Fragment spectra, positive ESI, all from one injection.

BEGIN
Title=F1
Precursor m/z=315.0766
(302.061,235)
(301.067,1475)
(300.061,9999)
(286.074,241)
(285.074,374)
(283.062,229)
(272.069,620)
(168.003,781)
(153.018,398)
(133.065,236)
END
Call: Likely metal adduct ion. (p = 0.62). RT = 11.1 min

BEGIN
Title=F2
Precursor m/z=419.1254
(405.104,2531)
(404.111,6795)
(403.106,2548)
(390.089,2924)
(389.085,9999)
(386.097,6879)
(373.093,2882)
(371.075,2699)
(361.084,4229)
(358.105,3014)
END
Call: Likely iron adduct ion: FeC16H29NO8+. (p = 0.66). RT = 13.8 min

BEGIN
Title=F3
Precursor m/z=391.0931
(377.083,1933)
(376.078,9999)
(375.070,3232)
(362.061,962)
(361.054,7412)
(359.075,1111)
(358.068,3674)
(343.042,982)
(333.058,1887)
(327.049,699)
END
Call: Likely metal adduct ion. (p = 0.60). RT = 10.6 min

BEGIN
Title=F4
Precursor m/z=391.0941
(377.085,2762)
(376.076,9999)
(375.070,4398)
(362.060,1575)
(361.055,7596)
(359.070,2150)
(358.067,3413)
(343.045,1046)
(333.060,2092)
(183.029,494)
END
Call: Likely metal adduct ion. (p = 0.60). RT = 10.6 min

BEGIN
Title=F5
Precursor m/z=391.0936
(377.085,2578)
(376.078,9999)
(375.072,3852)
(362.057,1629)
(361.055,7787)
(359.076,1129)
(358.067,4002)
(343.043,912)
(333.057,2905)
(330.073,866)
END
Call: Likely metal adduct ion. (p = 0.60). RT = 10.7 min

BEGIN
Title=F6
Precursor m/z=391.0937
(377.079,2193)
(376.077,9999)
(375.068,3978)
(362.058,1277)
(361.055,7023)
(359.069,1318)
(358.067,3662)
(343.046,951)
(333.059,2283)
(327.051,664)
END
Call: Likely metal adduct ion. (p = 0.60). RT = 10.6 min

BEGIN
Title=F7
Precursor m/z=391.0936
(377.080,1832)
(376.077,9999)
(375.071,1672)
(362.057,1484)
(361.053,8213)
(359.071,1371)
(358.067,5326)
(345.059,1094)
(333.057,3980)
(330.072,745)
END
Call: Likely metal adduct ion. (p = 0.60). RT = 10.2 min

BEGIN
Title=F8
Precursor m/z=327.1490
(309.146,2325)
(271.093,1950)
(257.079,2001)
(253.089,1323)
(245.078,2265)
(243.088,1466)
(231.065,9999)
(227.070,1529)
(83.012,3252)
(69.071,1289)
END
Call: Likely metal adduct ion. (p = 0.57). RT = 14.4 min

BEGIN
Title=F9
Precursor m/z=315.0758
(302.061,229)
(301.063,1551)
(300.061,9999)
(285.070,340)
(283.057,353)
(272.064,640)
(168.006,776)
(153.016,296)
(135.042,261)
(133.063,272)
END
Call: Likely metal adduct ion. (p = 0.62). RT = 11.2 min

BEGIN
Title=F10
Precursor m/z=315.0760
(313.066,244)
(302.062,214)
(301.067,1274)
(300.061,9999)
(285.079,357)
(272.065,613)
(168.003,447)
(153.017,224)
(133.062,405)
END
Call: Likely metal adduct ion. (p = 0.62). RT = 11.2 min

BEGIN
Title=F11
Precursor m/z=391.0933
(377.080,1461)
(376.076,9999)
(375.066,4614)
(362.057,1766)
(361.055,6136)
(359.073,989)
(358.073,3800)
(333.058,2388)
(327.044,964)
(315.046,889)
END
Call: Likely metal adduct ion. (p = 0.60). RT = 10.6 min

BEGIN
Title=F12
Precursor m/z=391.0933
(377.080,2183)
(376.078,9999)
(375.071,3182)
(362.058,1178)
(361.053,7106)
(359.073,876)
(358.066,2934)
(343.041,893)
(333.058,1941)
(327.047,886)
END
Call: Likely metal adduct ion. (p = 0.60). RT = 10.7 min

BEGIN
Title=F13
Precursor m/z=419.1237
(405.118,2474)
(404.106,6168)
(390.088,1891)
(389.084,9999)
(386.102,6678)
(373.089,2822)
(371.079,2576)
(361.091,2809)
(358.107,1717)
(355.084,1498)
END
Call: Likely iron adduct ion: FeC16H29NO8+. (p = 0.66). RT = 13.7 min

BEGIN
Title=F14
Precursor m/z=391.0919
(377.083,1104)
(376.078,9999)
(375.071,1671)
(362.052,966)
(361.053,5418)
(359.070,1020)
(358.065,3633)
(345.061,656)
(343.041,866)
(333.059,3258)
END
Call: Likely metal adduct ion. (p = 0.60). RT = 10.2 min

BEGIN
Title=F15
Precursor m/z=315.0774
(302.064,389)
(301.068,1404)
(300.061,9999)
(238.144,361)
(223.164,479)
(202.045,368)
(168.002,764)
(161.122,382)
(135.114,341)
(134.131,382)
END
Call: Likely metal adduct ion. (p = 0.62). RT = 12.1 min

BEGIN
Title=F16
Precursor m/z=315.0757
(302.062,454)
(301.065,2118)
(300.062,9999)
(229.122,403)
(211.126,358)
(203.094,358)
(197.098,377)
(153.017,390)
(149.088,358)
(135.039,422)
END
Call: Likely metal adduct ion. (p = 0.62). RT = 11.1 min

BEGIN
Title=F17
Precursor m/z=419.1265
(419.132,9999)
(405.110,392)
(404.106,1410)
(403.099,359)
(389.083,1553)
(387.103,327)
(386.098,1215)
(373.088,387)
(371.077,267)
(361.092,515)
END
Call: Likely iron adduct ion: FeC16H29NO8+. (p = 0.66). RT = 13.8 min

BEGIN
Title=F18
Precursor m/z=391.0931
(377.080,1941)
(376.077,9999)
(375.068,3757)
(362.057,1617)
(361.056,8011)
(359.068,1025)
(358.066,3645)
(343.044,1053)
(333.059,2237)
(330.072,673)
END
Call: Likely metal adduct ion. (p = 0.60). RT = 10.7 min

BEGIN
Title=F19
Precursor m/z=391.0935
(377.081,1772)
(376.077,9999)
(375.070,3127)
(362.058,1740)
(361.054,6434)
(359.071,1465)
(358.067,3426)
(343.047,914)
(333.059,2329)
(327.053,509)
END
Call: Likely metal adduct ion. (p = 0.60). RT = 10.6 min

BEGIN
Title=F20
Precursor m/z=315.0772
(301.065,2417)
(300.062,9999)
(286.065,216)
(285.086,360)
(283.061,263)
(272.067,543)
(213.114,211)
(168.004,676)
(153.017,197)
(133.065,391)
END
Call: Likely metal adduct ion. (p = 0.62). RT = 11.1 min

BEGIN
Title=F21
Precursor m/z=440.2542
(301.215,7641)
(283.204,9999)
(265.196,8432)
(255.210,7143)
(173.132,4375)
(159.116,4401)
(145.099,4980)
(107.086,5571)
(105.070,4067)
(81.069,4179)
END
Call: Ion formula probably C25H34N3O4+. This spectrum alone may not be enough to confirm it. (p = 0.56). RT = 11.9 min.
Peak assignments: 81.069 C6H9+; 105.070 C8H9+; 107.086 C8H11+; 145.099 C6H13N2O2+; 159.116 C12H15+; 173.132 C13H17+; 255.210 C19H27+; 265.196 C20H25+

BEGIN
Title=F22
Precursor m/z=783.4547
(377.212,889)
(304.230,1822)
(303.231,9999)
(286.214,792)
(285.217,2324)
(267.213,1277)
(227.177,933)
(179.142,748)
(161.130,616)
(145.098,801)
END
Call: Ion formula probably C41H67O14+. (p = 0.55). RT = 17.9 min.
Peak assignments: 179.142 C12H19O+; 227.177 C17H23+; 267.213 C20H27+; 303.231 C20H31O2+

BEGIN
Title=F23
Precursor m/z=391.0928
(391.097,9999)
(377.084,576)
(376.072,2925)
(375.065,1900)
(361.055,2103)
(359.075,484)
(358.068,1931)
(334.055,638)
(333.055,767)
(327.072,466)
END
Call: Likely metal adduct ion. (p = 0.60). RT = 10.6 min

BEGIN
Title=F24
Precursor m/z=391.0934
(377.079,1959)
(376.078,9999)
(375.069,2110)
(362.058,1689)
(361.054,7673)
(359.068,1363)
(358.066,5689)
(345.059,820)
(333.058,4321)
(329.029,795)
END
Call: Likely metal adduct ion. (p = 0.60). RT = 10.2 min

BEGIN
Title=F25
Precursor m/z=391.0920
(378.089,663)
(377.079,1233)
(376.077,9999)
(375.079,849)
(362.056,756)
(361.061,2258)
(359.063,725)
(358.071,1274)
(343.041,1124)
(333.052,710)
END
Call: Likely metal adduct ion. (p = 0.60). RT = 10.1 min

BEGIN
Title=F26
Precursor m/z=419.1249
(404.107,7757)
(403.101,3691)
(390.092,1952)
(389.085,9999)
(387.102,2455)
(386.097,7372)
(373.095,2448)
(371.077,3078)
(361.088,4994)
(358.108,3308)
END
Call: Likely iron adduct ion: FeC16H29NO8+. (p = 0.66). RT = 13.8 min

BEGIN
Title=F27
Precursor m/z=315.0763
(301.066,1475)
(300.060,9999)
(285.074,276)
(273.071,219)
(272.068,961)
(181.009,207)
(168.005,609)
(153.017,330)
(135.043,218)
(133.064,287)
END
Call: Likely metal adduct ion. (p = 0.62). RT = 11.1 min

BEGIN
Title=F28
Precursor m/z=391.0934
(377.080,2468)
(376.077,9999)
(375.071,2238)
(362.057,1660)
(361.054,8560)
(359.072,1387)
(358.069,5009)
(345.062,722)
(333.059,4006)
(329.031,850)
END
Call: Likely metal adduct ion. (p = 0.60). RT = 10.2 min

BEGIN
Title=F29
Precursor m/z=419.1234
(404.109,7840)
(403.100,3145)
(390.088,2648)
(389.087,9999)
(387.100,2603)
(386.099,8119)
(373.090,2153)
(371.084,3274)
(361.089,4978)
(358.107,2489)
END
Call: Likely iron adduct ion: FeC16H29NO8+. (p = 0.66). RT = 13.8 min

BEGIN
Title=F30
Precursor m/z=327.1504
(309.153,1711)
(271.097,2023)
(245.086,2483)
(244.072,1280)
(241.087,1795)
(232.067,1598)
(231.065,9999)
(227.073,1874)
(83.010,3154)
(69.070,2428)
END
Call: Likely metal adduct ion. (p = 0.57). RT = 14.4 min

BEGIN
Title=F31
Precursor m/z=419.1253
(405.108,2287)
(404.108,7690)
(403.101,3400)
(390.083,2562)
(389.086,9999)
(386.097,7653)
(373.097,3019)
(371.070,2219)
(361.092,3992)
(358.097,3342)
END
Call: Likely iron adduct ion: FeC16H29NO8+. (p = 0.66). RT = 13.8 min

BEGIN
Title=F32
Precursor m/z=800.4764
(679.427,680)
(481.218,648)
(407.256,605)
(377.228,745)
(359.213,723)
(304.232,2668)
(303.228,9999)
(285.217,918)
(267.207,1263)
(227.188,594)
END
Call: Ion formula probably C41H70NO14+. This ion alone may not settle the call. (p = 0.74). RT = 17.9 min.
Peak assignments: 267.207 C20H27+; 303.228 C20H31O2+; 407.256 C27H35O3+; 679.427 C34H63O13+

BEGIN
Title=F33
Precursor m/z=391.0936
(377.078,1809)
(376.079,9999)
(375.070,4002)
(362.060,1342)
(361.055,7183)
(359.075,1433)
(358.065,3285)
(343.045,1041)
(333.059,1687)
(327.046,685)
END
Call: Likely metal adduct ion. (p = 0.60). RT = 10.6 min

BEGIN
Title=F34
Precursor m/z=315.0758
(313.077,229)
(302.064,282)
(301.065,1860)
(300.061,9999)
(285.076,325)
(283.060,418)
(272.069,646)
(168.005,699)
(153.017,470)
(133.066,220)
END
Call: Likely metal adduct ion. (p = 0.62). RT = 11.2 min

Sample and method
Organism or sample type: Eremophila platycalyx
Acquired on: micrOTOF-Q II
Phylogenetic clade: h11
Material: leaf extract
Setting: eremean
Data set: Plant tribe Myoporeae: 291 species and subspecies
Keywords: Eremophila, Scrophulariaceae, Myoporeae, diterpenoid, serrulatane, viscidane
